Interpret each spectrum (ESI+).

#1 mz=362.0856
[152.0567, 100%] = C5H6N5O+
[136.0618, 35%] = C5H6N5+
[81.0335, 23%] = C5H5O+
[86.0964, 6%] = C5H12N+
[153.0406, 6%] = C5H5N4O2+
[135.0301, 5%] = C5H3N4O+
-> Ion C11H17N5O7P+, likely [M+H]+ of C11H16N5O7P; structure open. Confidence 0.98. Retention 0.7 min.
Possible structures for C11H16N5O7P [M+H]+ (probability): COP(=O)(O)OCC1OC(n2cnc3c(=O)[nH]c(N)nc32)CC1O, p=17% | COC1CC(n2cnc3c(=O)[nH]c(N)nc32)OC1COP(=O)(O)O, p=6% | none of these, p=77%

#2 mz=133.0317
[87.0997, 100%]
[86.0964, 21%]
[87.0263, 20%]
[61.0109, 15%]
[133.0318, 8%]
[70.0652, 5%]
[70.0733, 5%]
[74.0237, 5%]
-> Mass differences fit CH2O2 to 87.0263. Retention 0.7 min.

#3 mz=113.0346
[113.0346, 100%] = C4H5N2O2+ precursor
[70.0288, 47%] = C3H4NO+ (loss of HNCO)
[96.0080, 28%] = C4H2NO2+ (loss of NH3)
[95.0240, 4%] = C4H3N2O+ (loss of H2O)
[69.0336, 3%]
-> Likely Uracil, O=c1cc[nH]c(=O)[nH]1 (C4H4N2O2, [M+H]+). Likely class: Diazines. Confidence 0.80. Retention 0.8 min.
Possible structures for C4H4N2O2 [M+H]+ (probability): Uracil, O=c1cc[nH]c(=O)[nH]1, p=80% | none of these, p=20%

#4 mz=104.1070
[104.1070, 100%] = C5H14NO+ precursor
[60.0811, 33%] = C3H10N+ (loss of C2H4O)
[58.0654, 13%] = C3H8N+ (loss of C2H6O)
[61.0109, 7%]
[87.0441, 5%]
[56.0498, 3%] = C3H6N+ (loss of C2H8O)
[69.0336, 2%]
[86.0600, 2%]
-> Tentatively Choline, C[N+](C)(C)CCO or a related isomer (C5H14NO, [M]+). Likely class: Organonitrogen compounds. Confidence 0.67. Retention 0.8 min.
Possible structures for C5H14NO [M]+ (probability): Choline, C[N+](C)(C)CCO, p=47% | none of these, p=53%

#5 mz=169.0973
[86.0965, 100%] = C5H12N+ (loss of C3HNO2)
[72.0445, 73%] = C3H6NO+ (loss of C5H7NO)
[89.0710, 65%] = C3H9N2O+ (loss of C5H4O)
[72.0809, 50%] = C4H10N+ (loss of C4H3NO2)
[55.0546, 36%] = C4H7+ (loss of C4H6N2O2)
[84.0445, 28%] = C4H6NO+ (loss of C4H7NO)
[143.1180, 26%]
[83.0855, 23%] = C6H11+ (loss of C2H2N2O2)
[126.0914, 20%] = C7H12NO+ (loss of HNCO)
[84.0808, 17%] = C5H10N+ (loss of C3H3NO2)
[69.0700, 14%] = C5H9+ (loss of C3H4N2O2)
[98.0964, 14%] = C6H12N+ (loss of C2HNO2)
[70.0652, 14%] = C4H8N+ (loss of C4H5NO2)
[130.0499, 13%]
[126.0552, 10%] = C6H8NO2+ (loss of C2H5N)
[86.0601, 8%] = C4H8NO+ (loss of C4H5NO)
[100.0758, 8%] = C5H10NO+ (loss of C3H3NO)
[142.9819, 8%]
[97.1013, 8%] = C7H13+ (loss of CN2O2)
[125.0708, 7%] = C6H9N2O+ (loss of C2H4O)
[98.0602, 7%] = C5H8NO+ (loss of C3H5NO)
[116.9663, 7%]
[110.0713, 6%]
[88.9526, 6%]
[107.0853, 6%]
[79.0544, 5%] = C6H7+ (loss of C2H6N2O2)
[129.1023, 5%]
[67.0544, 5%] = C5H7+ (loss of C3H6N2O2)
-> Ion C8H13N2O2+, likely [M+H]+ of C8H12N2O2; structure open. Confidence 0.71. Retention 0.9 min.
Possible structures for C8H12N2O2 [M+H]+ (probability): Hexamethylene diisocyanate, O=C=NCCCCCCN=C=O, p=42% | none of these, p=58%

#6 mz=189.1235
[86.0964, 100%] = C5H12N+ (loss of C3H5NO3)
[147.0636, 50%]
[132.1020, 44%] = C6H14NO2+ (loss of C2H3NO)
[143.1180, 28%] = C7H15N2O+ (loss of CH2O2)
[119.0686, 26%]
[72.0808, 15%] = C4H10N+ (loss of C4H7NO3)
[145.0843, 13%]
[146.0600, 11%]
[118.0655, 10%] = C8H8N+ (loss of H9NO3)
[171.0636, 6%]
[144.0761, 5%]
[84.0809, 4%] = C5H10N+ (loss of C3H7NO3)
-> Tentatively Gly-Ile, CCC(C)C(NC(=O)CN)C(=O)O or a related isomer (C8H16N2O3, [M+H]+). Likely class: Carboxylic acids and derivatives. Confidence 0.58. Retention 0.9 min.
Possible structures for C8H16N2O3 [M+H]+ (probability): Gly-Leu, CC(C)CC(NC(=O)CN)C(=O)O, p=30% | Gly-Ile, CCC(C)C(NC(=O)CN)C(=O)O, p=11% | none of these, p=59%

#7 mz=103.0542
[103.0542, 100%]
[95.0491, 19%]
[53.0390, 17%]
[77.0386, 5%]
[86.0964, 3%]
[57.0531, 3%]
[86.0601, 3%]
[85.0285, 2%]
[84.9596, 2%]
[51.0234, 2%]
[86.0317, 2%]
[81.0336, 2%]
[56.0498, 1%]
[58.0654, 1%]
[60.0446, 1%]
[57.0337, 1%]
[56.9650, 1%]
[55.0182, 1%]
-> Small ions: 77.0386 C6H5+, 53.0390 C4H5+, 51.0234 C4H3+. Retention 0.9 min.

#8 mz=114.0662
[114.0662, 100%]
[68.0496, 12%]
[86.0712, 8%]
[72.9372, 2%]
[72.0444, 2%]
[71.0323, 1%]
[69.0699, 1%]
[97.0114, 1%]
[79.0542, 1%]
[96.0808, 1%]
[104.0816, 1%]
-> The ion is C4H8N3O+. Retention 0.9 min.

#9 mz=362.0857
[152.0566, 100%] = C5H6N5O+
[136.0618, 31%] = C5H6N5+
[81.0335, 23%] = C5H5O+
[86.0964, 10%] = C5H12N+
[70.0652, 10%] = C4H8N+
[153.0407, 5%] = C5H5N4O2+
[135.0301, 4%] = C5H3N4O+
-> Tentatively COP(=O)(O)OCC1OC(n2cnc3c(=O)[nH]c(N)nc32)CC1O or a related isomer (C11H16N5O7P, [M+H]+). Confidence 0.51. Retention 0.9 min.
Possible structures for C11H16N5O7P [M+H]+ (probability): COP(=O)(O)OCC1OC(n2cnc3c(=O)[nH]c(N)nc32)CC1O, p=41% | none of these, p=59%

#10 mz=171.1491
[171.1491, 100%] = C9H19N2O+ precursor
[72.0444, 100%] = C3H6NO+ (loss of C6H13N)
[89.0709, 82%] = C3H9N2O+ (loss of C6H10)
[86.0964, 72%] = C5H12N+ (loss of C4H7NO)
[72.0808, 56%] = C4H10N+ (loss of C5H9NO)
[55.0546, 45%] = C4H7+ (loss of C5H12N2O)
[84.0444, 33%] = C4H6NO+ (loss of C5H13N)
[83.0855, 31%] = C6H11+ (loss of C3H8N2O)
[143.1179, 24%] = C7H15N2O+ (loss of C2H4)
[126.0914, 23%] = C7H12NO+ (loss of C2H7N)
[98.0964, 19%] = C6H12N+ (loss of C3H7NO)
[69.0699, 17%] = C5H9+ (loss of C4H10N2O)
[84.0808, 17%] = C5H10N+ (loss of C4H9NO)
[70.0653, 16%] = C4H8N+ (loss of C5H11NO)
[126.0551, 15%]
[116.9661, 15%]
[130.0499, 13%]
[142.9819, 11%]
[86.0600, 10%] = C4H8NO+ (loss of C5H11N)
[129.1021, 10%] = C6H13N2O+ (loss of C3H6)
[98.0601, 10%] = C5H8NO+ (loss of C4H11N)
[125.0709, 10%]
[100.0757, 10%] = C5H10NO+ (loss of C4H9N)
[97.0649, 9%] = C6H9O+ (loss of C3H10N2)
[97.1010, 9%] = C7H13+ (loss of C2H6N2O)
[88.9526, 8%]
[79.0543, 8%] = C6H7+ (loss of C3H12N2O)
[129.0657, 8%]
-> Ion C9H19N2O+, likely [M+H]+ of C9H18N2O; structure open. Confidence 0.88. Retention 0.9 min.
Possible structures for C9H18N2O [M+H]+ (probability): 3-Cyclohexyl-1,1-dimethylurea, CN(C)C(=O)NC1CCCCC1, p=15% | [(E)-hex-2-enyl] N,N-dimethylcarbamimidate, CCCC=CCOC(=N)N(C)C, p=4% | none of these, p=81%

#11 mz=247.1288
[86.0964, 100%] = C5H12N+ (loss of C5H7NO5)
[132.1019, 58%] = C6H14NO2+ (loss of C4H5NO3)
[88.0393, 57%] = C3H6NO2+ (loss of C7H13NO3)
[72.0808, 49%] = C4H10N+ (loss of C6H9NO5)
[201.1234, 48%] = C9H17N2O3+ (loss of CH2O2)
[247.1291, 30%] = C10H19N2O5+ precursor
[141.1022, 25%] = C7H13N2O+ (loss of C3H6O4)
[84.0444, 24%] = C4H6NO+ (loss of C6H13NO4)
[118.0862, 21%] = C5H12NO2+ (loss of C5H7NO3)
[212.0917, 19%] = C10H14NO4+ (loss of H2O + NH3)
[166.0863, 17%] = C9H12NO2+ (loss of CH7NO3)
[187.1077, 15%] = C8H15N2O3+ (loss of C2H4O2)
[110.0237, 15%] = C5H4NO2+ (loss of C5H15NO3)
[70.0652, 12%] = C4H8N+ (loss of C6H11NO5)
[229.1180, 12%] = C10H17N2O4+ (loss of H2O)
[69.0700, 11%] = C5H9+ (loss of C5H10N2O5)
[184.0969, 11%] = C9H14NO3+ (loss of CH5NO2)
[113.1073, 11%] = C6H13N2+ (loss of C4H6O5)
[183.1130, 9%] = C9H15N2O2+ (loss of CH2O2 + H2O)
[70.0288, 7%] = C3H4NO+ (loss of C7H15NO4)
[156.1018, 6%] = C8H14NO2+ (loss of C2H5NO3)
[84.0808, 6%] = C5H10N+ (loss of C5H9NO5)
[98.0237, 5%] = C4H4NO2+ (loss of C6H15NO3)
[230.1022, 5%] = C10H16NO5+ (loss of NH3)
[85.0396, 5%] = C3H5N2O+ (loss of C7H14O4)
[130.0500, 5%] = C5H8NO3+ (loss of C5H11NO2)
[55.0546, 4%] = C4H7+ (loss of C6H12N2O5)
-> Ion C10H19N2O5+, likely [M+H]+ of C10H18N2O5; structure open. Likely class: Carboxylic acids and derivatives. Confidence 0.99. Retention 0.9 min.
Possible structures for C10H18N2O5 [M+H]+ (probability): Asp-Ile, CCC(C)C(NC(=O)C(N)CC(=O)O)C(=O)O, p=30% | aspartylleucine, CC(C)CC(NC(=O)C(N)CC(=O)O)C(=O)O, p=18% | none of these, p=52%

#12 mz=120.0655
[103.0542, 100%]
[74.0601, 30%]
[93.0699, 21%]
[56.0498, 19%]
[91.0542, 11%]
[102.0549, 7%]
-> Ion C4H10NO3+, likely [M+H]+ of C4H9NO3; structure open. Retention 0.9 min.

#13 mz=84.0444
[84.0444, 100%] = C4H6NO+ precursor
[56.0498, 49%] = C3H6N+ (loss of CO)
[55.0546, 3%]
[67.0544, 3%]
-> Ion C4H6NO+, likely [M+H]+ of C4H5NO; structure open. Confidence 0.80. Retention 0.9 min.

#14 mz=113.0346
[113.0345, 100%] = C4H5N2O2+ precursor
[70.0288, 44%] = C3H4NO+ (loss of HNCO)
[96.0080, 28%] = C4H2NO2+ (loss of NH3)
[69.0336, 4%]
[95.0240, 4%] = C4H3N2O+ (loss of H2O)
-> Tentatively Uracil, O=c1cc[nH]c(=O)[nH]1 or a related isomer (C4H4N2O2, [M+H]+). Likely class: Diazines. Confidence 0.57. Retention 1.0 min.
Possible structures for C4H4N2O2 [M+H]+ (probability): Uracil, O=c1cc[nH]c(=O)[nH]1, p=39% | none of these, p=61%

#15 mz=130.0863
[84.0444, 100%] = C4H6NO+ (loss of C2H6O)
[84.0808, 12%] = C5H10N+ (loss of CH2O2)
-> Tentatively Pipecolic acid, O=C(O)C1CCCCN1 (C6H11NO2, [M+H]+). Likely class: Carboxylic acids and derivatives. Confidence 0.65. Retention 1.0 min.
Possible structures for C6H11NO2 [M+H]+ (probability): Pipecolic acid, O=C(O)C1CCCCN1, p=65% | none of these, p=35%

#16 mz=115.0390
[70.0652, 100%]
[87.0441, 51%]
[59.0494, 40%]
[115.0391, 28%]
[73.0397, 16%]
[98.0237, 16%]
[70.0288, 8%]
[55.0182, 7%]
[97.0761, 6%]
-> Mass differences fit CO to 87.0441. Small ions: 87.0441 C4H7O2+, 73.0397 C2H5N2O+, 70.0288 C3H4NO+, 59.0494 C3H7O+, 55.0182 C3H3O+. Retention 1.0 min.

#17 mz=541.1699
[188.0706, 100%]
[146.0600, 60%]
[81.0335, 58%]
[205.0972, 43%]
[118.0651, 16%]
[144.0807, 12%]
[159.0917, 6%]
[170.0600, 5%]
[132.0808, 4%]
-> Small ions: 159.0917 C10H11N2+, 144.0807 C10H10N+, 118.0651 C8H8N+, 81.0335 C5H5O+. Retention 1.1 min.

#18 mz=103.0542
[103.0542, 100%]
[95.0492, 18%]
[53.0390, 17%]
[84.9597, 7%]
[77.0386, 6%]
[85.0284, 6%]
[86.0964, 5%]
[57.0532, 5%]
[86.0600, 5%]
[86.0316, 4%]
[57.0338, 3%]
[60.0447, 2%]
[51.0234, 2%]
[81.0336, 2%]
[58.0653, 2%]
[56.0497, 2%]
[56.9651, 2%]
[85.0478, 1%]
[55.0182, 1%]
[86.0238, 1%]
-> Small ions: 77.0386 C6H5+, 51.0234 C4H3+. Retention 1.1 min.

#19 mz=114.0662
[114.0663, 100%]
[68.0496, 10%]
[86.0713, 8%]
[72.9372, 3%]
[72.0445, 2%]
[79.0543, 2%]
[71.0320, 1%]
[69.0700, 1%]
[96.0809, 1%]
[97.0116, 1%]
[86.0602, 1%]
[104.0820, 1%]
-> The ion is C4H8N3O+. Retention 1.1 min.

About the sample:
Organism: Mus musculus
Mass spectrometer: Q Exactive
Sample metadata: time: 12 days post infection; health: Chagas disease; material: small intestine tissue; distance from anus: 35 cm; treatment: Trypanosoma cruzi infection; method: C8 reverse phase, positive mode, Q Exactive ddMS2; setting: jejunum
Dataset: Mice GIMap Small-Intestine Positive
